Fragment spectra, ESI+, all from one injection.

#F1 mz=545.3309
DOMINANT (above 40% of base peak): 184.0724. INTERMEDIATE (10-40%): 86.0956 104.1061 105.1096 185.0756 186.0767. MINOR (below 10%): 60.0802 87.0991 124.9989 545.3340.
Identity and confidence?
Small ions: 104.1061 C5H14NO+, 86.0956 C5H12N+. Commonly read as 104.1061 (choline), though other structures fit. Formula: undetermined. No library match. It comes off at 775 s.

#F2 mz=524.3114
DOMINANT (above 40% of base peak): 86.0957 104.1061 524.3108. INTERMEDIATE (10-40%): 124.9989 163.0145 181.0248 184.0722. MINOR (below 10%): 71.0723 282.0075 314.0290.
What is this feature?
Tentative composition C28H47NO6P+. Class: Glycerophospholipids. It comes off at 775 s.
Annotated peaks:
  86.0957 C5H12N+
  104.1061 C5H14NO+
  124.9989 C2H6O4P+
  163.0145 C5H8O4P+
  181.0248 C5H10O5P+
  184.0722 C5H15NO4P+
  524.3108 C28H47NO6P+ (precursor)

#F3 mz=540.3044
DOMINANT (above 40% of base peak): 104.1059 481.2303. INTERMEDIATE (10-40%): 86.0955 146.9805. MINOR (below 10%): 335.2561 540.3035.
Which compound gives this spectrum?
Ion C26H48NNaO7P+, likely [M+Na]+ of C26H48NO7P; structure open. This scan alone may not settle the call. It comes off at 775 s.
Annotated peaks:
  86.0955 C5H12N+
  104.1059 C5H14NO+
  146.9805 C2H5NaO4P+
  335.2561 C21H35O3+
  481.2303 C23H39NaO7P+ (C3H9N lost)
  540.3035 C26H48NNaO7P+ (precursor)

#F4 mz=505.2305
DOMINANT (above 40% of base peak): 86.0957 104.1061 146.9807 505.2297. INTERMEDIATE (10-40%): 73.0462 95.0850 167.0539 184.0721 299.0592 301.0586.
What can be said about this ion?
Small ions: 104.1061 C5H14NO+, 95.0850 C7H11+, 86.0957 C5H12N+. Commonly read as 104.1061 (choline), though other structures fit. Formula: undetermined. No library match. It comes off at 775 s.

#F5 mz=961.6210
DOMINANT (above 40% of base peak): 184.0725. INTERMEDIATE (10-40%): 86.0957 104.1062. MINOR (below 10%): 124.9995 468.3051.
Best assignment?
Small ions: 104.1062 C5H14NO+, 86.0957 C5H12N+. Commonly read as 104.1062 (choline), though other structures fit. Formula: undetermined. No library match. It comes off at 776 s.

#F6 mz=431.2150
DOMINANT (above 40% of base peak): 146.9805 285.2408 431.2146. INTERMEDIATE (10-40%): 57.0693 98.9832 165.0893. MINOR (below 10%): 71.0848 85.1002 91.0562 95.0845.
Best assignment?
Small ions: 95.0845 C7H11+, 85.1002 C6H13+, 71.0848 C5H11+, 57.0693 C4H9+. Ranked ion formulas (unconfirmed): C19H37NaO7P+ (75% of fragment height). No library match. It comes off at 776 s.

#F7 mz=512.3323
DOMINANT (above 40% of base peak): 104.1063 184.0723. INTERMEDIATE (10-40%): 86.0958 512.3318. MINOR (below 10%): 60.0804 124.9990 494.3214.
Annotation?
A weak lead: LPC 16:0;O, C24H50NO8P, [M+H]+. It comes off at 777 s.
Annotated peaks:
  60.0804 C3H10N+
  86.0958 C5H12N+
  104.1063 C5H14NO+
  124.9990 C2H6O4P+
  184.0723 C5H15NO4P+
  494.3214 C24H49NO7P+ (H2O lost)
  512.3318 C24H51NO8P+ (precursor)

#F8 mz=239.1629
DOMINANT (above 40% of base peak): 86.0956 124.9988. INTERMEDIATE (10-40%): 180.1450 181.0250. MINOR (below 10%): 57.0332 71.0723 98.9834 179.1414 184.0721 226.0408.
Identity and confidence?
Small ions: 86.0956 C5H12N+, 57.0332 C3H5O+. Formula: undetermined. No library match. It comes off at 777 s.

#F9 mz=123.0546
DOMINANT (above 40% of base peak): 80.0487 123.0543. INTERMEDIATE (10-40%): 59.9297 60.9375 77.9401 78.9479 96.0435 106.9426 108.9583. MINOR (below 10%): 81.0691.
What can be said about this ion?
[M+H]+ of C6H6N2O: Nicotinamide, NC(=O)c1cccnc1. It comes off at 777 s.

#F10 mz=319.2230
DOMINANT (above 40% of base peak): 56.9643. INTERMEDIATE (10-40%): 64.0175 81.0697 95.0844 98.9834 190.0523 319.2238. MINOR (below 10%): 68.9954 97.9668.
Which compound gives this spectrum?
Tentative composition C18H32NaO3+. This scan alone may not settle the call. It comes off at 778 s.

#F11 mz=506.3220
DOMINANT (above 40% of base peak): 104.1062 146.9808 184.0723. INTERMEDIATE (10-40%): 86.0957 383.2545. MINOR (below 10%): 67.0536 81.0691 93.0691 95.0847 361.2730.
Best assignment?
Ion C25H49NO7P+, likely [M+H]+ of C25H48NO7P; structure open. Class: Glycerophospholipids. It comes off at 778 s.
Annotated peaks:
  67.0536 C5H7+
  81.0691 C6H9+
  86.0957 C5H12N+
  93.0691 C7H9+
  95.0847 C7H11+
  104.1062 C5H14NO+
  184.0723 C5H15NO4P+
  383.2545 C21H38NO3P+•

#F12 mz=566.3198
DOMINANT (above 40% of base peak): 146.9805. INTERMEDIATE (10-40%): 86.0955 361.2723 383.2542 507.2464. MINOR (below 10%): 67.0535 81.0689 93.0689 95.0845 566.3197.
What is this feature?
Ion C28H50NNaO7P+, likely [M+Na]+ of C28H50NO7P; structure open. Class: Glycerophospholipids. It comes off at 778 s.
Annotated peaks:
  67.0535 C5H7+
  81.0689 C6H9+
  86.0955 C5H12N+
  93.0689 C7H9+
  95.0845 C7H11+
  146.9805 C2H5NaO4P+
  383.2542 C25H35O3+
  566.3197 C28H50NNaO7P+ (precursor)

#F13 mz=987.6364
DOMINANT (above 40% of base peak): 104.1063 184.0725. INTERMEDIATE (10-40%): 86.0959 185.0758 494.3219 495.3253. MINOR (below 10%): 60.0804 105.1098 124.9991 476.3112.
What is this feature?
Tentative composition C48H97N2O14P2+. Class: Glycerophospholipids. It comes off at 779 s.
Annotated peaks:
  60.0804 C3H10N+
  86.0959 C5H12N+
  104.1063 C5H14NO+
  124.9991 C2H6O4P+
  184.0725 C5H15NO4P+

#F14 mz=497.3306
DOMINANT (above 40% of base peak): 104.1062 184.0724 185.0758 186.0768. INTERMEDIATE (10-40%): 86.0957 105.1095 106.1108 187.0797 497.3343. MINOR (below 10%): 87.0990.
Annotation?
Small ions: 104.1062 C5H14NO+, 86.0957 C5H12N+. Commonly read as 104.1062 (choline), though other structures fit. Ranked ion formulas (unconfirmed): C25H45N4O6+ (63% of fragment height). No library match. It comes off at 780 s.

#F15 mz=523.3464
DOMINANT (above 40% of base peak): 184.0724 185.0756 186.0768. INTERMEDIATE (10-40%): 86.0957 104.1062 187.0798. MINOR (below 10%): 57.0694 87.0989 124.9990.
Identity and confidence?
Small ions: 104.1062 C5H14NO+, 86.0957 C5H12N+, 57.0694 C4H9+. Formula: undetermined. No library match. It comes off at 780 s.

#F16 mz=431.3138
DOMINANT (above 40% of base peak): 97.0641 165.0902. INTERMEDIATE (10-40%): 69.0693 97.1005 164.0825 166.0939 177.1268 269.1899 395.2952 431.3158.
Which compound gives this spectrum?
[M+H]+ of C27H42O4, probably CC(CCCC(C)C1CCC2C3C(O)CC4=CC(=O)CCC4(C)C3CCC12C)C(=O)O. Class: Steroids and steroid derivatives. This scan alone may not settle the call. It comes off at 781 s.
Annotated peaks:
  69.0693 C5H9+
  97.0641 C6H9O+
  97.1005 C7H13+
  164.0825 C10H12O2+•
  165.0902 C10H13O2+
  177.1268 C12H17O+
  431.3158 C27H43O4+ (precursor)
Possible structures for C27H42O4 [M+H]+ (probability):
  89% CC(CCCC(C)C1CCC2C3C(O)CC4=CC(=O)CCC4(C)C3CCC12C)C(=O)O
  11% something else

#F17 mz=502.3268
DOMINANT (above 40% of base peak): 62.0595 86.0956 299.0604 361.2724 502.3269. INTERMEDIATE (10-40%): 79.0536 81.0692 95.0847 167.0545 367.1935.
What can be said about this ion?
Tentative composition C26H49NO6P+. This scan alone may not settle the call. It comes off at 781 s.
Annotated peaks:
  62.0595 C2H8NO+
  79.0536 C6H7+
  81.0692 C6H9+
  86.0956 C5H12N+
  95.0847 C7H11+
  502.3269 C26H49NO6P+ (precursor)

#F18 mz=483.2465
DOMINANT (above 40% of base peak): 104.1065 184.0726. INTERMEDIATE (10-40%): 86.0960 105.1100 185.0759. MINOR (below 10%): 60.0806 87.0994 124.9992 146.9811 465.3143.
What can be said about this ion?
Small ions: 104.1065 C5H14NO+, 86.0960 C5H12N+. Commonly read as 104.1065 (choline), though other structures fit. Formula: undetermined. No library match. It comes off at 781 s.

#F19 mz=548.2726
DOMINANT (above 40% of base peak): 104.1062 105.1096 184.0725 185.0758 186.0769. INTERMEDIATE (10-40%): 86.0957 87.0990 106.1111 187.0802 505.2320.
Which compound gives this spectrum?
A weak lead: LPE 22:6, C27H44NO7P, [M+Na]+. This scan alone may not settle the call. It comes off at 782 s.
Annotated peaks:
  86.0957 C5H12N+
  104.1062 C5H14NO+

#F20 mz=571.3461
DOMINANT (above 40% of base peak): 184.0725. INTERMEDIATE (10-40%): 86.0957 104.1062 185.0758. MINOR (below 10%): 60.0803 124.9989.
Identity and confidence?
Tentative composition C27H53N2NaO7P+. This ion alone may not settle the call. It comes off at 782 s.
Annotated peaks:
  86.0957 C5H12N+
  104.1062 C5H14NO+

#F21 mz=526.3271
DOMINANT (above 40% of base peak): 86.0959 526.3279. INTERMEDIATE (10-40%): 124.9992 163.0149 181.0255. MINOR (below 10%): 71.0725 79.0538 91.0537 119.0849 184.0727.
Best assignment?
A weak lead: LPC 20:4, C28H50NO7P, [M+H-H2O]+. This ion alone may not settle the call. It comes off at 783 s.
Annotated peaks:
  86.0959 C5H12N+
  91.0537 C7H7+
  119.0849 C9H11+
  124.9992 C2H6O4P+
  163.0149 C5H8O4P+
  181.0255 C5H10O5P+
  184.0727 C5H15NO4P+
  526.3279 C28H49NO6P+ (precursor)

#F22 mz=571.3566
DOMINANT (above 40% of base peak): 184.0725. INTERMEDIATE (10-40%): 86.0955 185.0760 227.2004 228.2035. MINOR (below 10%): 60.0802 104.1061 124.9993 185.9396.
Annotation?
Lipid LPC 22:5 (C30H52NO7P, [M+H]+); chains and positions are not fixed. The selected precursor is its M+1 isotope peak. It comes off at 783 s.

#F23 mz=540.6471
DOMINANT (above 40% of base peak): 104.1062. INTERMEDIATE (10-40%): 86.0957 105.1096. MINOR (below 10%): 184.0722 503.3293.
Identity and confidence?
Small ions: 104.1062 C5H14NO+, 86.0957 C5H12N+. Commonly read as 104.1062 (choline), though other structures fit. Formula: undetermined. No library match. It comes off at 784 s.

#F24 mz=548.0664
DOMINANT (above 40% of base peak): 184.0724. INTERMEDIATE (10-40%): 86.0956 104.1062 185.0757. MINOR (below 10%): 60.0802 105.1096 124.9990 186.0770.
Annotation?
Small ions: 104.1062 C5H14NO+, 86.0956 C5H12N+. Commonly read as 104.1062 (choline), though other structures fit. Ranked ion formulas (unconfirmed): C15H24N3O15P2+ (84% of fragment height). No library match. It comes off at 784 s.

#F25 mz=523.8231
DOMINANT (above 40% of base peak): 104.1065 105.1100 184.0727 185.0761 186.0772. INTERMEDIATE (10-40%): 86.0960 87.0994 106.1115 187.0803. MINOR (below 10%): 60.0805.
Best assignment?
Small ions: 104.1065 C5H14NO+, 86.0960 C5H12N+, 60.0805 C3H10N+. Commonly read as 104.1065 (choline), though other structures fit. Formula: undetermined. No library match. It comes off at 785 s.

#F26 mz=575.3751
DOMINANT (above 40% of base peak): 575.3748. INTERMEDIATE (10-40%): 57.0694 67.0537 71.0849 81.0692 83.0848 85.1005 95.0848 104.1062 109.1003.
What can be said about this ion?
Small ions: 109.1003 C8H13+, 104.1062 C5H14NO+, 95.0848 C7H11+, 85.1005 C6H13+, 83.0848 C6H11+, 81.0692 C6H9+, 71.0849 C5H11+, 67.0537 C5H7+, 57.0694 C4H9+. Commonly read as 104.1062 (choline), though other structures fit. Formula: undetermined. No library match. It comes off at 785 s.

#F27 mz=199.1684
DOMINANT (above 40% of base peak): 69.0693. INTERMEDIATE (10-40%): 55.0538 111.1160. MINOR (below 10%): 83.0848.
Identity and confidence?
Ion C12H23O2+, likely [M+H]+ of C12H22O2; structure open. It comes off at 786 s.
Annotated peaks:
  55.0538 C4H7+
  69.0693 C5H9+
  83.0848 C6H11+
  111.1160 C8H15+ (C4H8O2 lost)

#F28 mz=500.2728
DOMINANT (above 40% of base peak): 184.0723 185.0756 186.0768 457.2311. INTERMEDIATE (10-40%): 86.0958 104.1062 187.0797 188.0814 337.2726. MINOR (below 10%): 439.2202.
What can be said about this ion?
The ion is C23H44NNaO7P+. Class: Glycerophospholipids. It comes off at 786 s.
Annotated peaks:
  86.0958 C5H12N+
  104.1062 C5H14NO+
  439.2202 C21H37NaO6P+ (C2H7NO lost)

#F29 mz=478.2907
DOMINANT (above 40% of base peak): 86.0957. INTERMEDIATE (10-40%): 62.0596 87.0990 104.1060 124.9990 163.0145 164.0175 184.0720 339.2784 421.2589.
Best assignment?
Tentative composition C23H45NO7P+. Class: Glycerophospholipids. It comes off at 786 s.
Annotated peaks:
  62.0596 C2H8NO+
  86.0957 C5H12N+
  104.1060 C5H14NO+
  124.9990 C2H6O4P+
  163.0145 C5H8O4P+
  184.0720 C5H15NO4P+

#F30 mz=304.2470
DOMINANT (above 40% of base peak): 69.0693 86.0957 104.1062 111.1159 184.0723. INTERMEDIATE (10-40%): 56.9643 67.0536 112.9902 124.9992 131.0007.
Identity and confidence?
Small ions: 111.1159 C8H15+, 104.1062 C5H14NO+, 86.0957 C5H12N+, 69.0693 C5H9+, 67.0536 C5H7+. Commonly read as 104.1062 (choline), though other structures fit. Formula: undetermined. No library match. It comes off at 786 s.

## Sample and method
Sample origin: Homo sapiens
Acquired on: Orbitrap Fusion Lumos
Extract: cold ethanol protein precipitation
Method: C18 HSS T3, positive mode
Group: suite 2 material A
Material: plasma (NIST RM 8231 suite)
Data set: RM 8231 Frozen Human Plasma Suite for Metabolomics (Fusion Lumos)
